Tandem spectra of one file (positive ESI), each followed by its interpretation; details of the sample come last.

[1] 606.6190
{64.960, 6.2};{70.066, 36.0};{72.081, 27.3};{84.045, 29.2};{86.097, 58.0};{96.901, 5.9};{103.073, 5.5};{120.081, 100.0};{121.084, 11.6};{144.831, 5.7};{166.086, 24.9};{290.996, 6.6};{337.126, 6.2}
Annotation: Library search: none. Formula candidates: C40H80NO2+ (score 0.89, explains 68%). If C40H80NO2+: main product ions: 120.081 C8H10N+, 86.097 C5H12N+, 84.045 C4H6NO+, 72.081 C4H10N+, 70.066 C4H8N+. Retention time: 3.8 min.

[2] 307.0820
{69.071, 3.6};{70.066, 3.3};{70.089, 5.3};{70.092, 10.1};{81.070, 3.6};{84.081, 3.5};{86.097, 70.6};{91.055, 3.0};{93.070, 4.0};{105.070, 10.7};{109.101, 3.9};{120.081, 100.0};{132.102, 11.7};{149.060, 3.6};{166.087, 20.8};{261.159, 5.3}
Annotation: Tentative composition C16H11N4O3+. The call may need more than this one scan. Retention time: 3.9 min.

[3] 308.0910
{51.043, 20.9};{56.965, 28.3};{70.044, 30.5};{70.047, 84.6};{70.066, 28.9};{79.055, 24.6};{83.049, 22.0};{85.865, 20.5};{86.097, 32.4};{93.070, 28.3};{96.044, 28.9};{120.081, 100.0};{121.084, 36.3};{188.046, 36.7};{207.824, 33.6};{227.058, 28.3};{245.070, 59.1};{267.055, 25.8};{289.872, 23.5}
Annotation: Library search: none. No formula scored well. Fragments with one fitting formula: 93.070 C7H9+, 86.097 C5H12N+, 79.055 C6H7+, 70.066 C4H8N+. Often a marker: 86.097 (leucine or isoleucine immonium), 70.066 (proline immonium); isomers are possible. Retention time: 3.9 min.

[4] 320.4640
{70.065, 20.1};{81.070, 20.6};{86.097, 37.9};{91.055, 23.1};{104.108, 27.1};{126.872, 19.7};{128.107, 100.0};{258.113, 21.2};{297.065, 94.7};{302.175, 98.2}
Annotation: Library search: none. No formula scored well. Fragments with one fitting formula: 104.108 C5H14NO+, 91.055 C7H7+, 86.097 C5H12N+, 81.070 C6H9+, 70.065 C4H8N+. Often a marker: 104.108 (choline), 91.055 (benzyl or tropylium), 86.097 (leucine or isoleucine immonium); isomers are possible. Retention time: 3.9 min.

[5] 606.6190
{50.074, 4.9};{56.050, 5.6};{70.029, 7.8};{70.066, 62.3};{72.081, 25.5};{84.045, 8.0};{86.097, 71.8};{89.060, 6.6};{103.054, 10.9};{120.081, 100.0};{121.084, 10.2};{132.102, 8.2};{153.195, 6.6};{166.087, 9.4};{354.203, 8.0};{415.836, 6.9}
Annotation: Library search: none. Formula candidates: C40H80NO2+ (score 0.86, explains 79%). If C40H80NO2+: assigned ions: 132.102 C6H14NO2+, 120.081 C8H10N+, 103.054 C8H7+, 86.097 C5H12N+, 84.045 C4H6NO+, 72.081 C4H10N+, 70.066 C4H8N+, 70.029 C3H4NO+, 56.050 C3H6N+. Retention time: 3.9 min.

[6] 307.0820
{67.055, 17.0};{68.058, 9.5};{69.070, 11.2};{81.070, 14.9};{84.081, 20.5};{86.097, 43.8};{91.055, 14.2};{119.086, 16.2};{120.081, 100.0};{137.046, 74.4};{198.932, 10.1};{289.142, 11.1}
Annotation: Tentative composition C16H11N4O3+. The call may need more than this one scan. Retention time: 3.9 min.

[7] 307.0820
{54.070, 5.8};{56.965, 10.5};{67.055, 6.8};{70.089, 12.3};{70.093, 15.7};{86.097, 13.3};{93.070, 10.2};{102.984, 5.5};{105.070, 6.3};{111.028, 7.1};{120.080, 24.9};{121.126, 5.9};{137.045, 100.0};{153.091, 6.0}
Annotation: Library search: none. No formula scored well. Fragments with one fitting formula: 93.070 C7H9+, 86.097 C5H12N+, 67.055 C5H7+. Retention time: 3.9 min.

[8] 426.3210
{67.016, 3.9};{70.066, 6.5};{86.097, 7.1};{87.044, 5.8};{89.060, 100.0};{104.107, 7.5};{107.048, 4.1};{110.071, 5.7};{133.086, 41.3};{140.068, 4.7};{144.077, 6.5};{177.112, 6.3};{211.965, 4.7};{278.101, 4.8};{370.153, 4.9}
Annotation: Tentative composition C24H44NO5+. Confidence 0.53. Retention time: 3.9 min.
Peak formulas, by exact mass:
- 70.066 = C4H8N+
- 86.097 = C5H12N+
- 87.044 = C4H7O2+
- 104.107 = C5H14NO+
- 107.048 = C7H7O+

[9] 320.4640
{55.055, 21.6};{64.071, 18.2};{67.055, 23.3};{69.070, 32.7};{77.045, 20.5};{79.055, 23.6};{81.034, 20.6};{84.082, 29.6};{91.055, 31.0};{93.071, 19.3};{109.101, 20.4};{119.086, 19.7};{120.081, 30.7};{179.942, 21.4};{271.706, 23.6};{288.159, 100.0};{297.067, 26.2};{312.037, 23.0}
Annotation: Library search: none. No formula scored well. Fragments with one fitting formula: 120.081 C8H10N+, 119.086 C9H11+, 93.071 C7H9+, 91.055 C7H7+, 84.082 C5H10N+, 79.055 C6H7+, 69.070 C5H9+, 67.055 C5H7+, 55.055 C4H7+. Often a marker: 120.081 (phenylalanine immonium), 91.055 (benzyl or tropylium), 84.082 (lysine or pipecolate immonium); isomers are possible. Retention time: 3.9 min.

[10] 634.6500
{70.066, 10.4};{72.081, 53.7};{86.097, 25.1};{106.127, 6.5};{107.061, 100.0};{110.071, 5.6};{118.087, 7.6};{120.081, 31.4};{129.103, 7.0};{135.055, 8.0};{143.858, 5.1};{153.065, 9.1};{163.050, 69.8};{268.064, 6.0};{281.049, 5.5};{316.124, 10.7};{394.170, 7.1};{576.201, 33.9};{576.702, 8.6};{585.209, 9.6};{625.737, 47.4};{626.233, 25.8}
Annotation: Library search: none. No formula scored well. Fragments with one fitting formula: 120.081 C8H10N+, 118.087 C5H12NO2+, 86.097 C5H12N+, 72.081 C4H10N+, 70.066 C4H8N+. Often a marker: 120.081 (phenylalanine immonium), 86.097 (leucine or isoleucine immonium); isomers are possible. Retention time: 3.9 min.

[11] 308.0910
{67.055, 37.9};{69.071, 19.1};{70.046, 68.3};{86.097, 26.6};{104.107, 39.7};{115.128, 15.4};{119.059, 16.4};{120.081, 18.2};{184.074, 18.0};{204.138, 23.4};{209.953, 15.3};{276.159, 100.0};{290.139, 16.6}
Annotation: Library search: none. No formula scored well. Fragments with one fitting formula: 104.107 C5H14NO+, 86.097 C5H12N+, 69.071 C5H9+, 67.055 C5H7+. Often a marker: 104.107 (choline); isomers are possible. Retention time: 3.9 min.

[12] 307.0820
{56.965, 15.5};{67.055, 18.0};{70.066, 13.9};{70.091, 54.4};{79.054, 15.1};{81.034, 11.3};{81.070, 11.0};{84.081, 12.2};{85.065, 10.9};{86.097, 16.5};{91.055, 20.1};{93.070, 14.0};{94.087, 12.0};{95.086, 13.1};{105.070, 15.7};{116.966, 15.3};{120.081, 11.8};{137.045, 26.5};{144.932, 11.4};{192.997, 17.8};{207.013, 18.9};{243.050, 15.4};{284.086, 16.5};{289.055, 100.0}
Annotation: Tentative composition C16H11N4O3+. The call may need more than this one scan. Retention time: 4.0 min.

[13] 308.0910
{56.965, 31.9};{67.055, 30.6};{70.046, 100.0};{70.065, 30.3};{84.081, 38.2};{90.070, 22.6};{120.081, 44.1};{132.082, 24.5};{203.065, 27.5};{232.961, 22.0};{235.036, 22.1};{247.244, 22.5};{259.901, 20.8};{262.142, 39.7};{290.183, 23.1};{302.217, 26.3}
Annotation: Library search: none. No formula scored well. Fragments with one fitting formula: 132.082 C9H10N+, 84.081 C5H10N+, 70.065 C4H8N+, 67.055 C5H7+. Often a marker: 84.081 (lysine or pipecolate immonium), 70.065 (proline immonium); isomers are possible. Retention time: 4.0 min.

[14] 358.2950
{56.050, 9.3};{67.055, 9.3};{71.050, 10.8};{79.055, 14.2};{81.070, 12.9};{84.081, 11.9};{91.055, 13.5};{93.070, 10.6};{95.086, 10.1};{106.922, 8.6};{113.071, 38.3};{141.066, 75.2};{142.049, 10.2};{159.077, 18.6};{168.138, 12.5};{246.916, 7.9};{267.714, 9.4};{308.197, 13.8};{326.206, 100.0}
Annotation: Tentative composition C20H40NO4+. This scan alone may not settle the call. Some main peaks are unassigned, so the spectrum may be mixed. Retention time: 4.0 min.

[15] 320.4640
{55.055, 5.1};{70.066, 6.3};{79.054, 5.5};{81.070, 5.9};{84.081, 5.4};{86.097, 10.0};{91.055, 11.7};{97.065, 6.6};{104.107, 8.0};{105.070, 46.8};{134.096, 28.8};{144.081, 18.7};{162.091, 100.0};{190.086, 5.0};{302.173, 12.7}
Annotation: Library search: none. No formula scored well. Fragments with one fitting formula: 105.070 C8H9+, 104.107 C5H14NO+, 91.055 C7H7+, 86.097 C5H12N+, 84.081 C5H10N+, 81.070 C6H9+, 79.054 C6H7+, 70.066 C4H8N+, 55.055 C4H7+. Retention time: 4.0 min.

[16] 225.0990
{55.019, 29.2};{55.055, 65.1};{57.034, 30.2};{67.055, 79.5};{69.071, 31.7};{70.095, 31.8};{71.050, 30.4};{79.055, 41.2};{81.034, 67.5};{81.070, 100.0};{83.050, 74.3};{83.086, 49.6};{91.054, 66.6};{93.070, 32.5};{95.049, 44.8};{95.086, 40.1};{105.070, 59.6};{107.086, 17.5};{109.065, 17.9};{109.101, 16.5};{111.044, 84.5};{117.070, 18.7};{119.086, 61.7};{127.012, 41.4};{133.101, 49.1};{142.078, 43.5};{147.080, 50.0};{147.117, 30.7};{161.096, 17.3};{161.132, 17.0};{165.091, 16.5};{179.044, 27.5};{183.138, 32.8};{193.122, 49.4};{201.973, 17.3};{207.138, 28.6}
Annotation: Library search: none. No formula scored well. Fragments with one fitting formula: 133.101 C10H13+, 119.086 C9H11+, 117.070 C9H9+, 109.101 C8H13+, 107.086 C8H11+, 105.070 C8H9+, 95.086 C7H11+, 93.070 C7H9+, 91.054 C7H7+, 83.086 C6H11+, 81.070 C6H9+, 79.055 C6H7+, 69.071 C5H9+, 67.055 C5H7+, 57.034 C3H5O+, 55.055 C4H7+, 55.019 C3H3O+. Often a marker: 91.054 (benzyl or tropylium); isomers are possible. Retention time: 4.0 min.

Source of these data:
Organism: Papio
MS platform: Q Exactive
Preparation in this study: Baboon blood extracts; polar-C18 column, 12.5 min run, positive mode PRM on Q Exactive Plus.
Run details: material: blood; method: polar-C18, positive PRM, Q Exactive Plus
Project: Massive UTEP BB Pos PRM 04192019
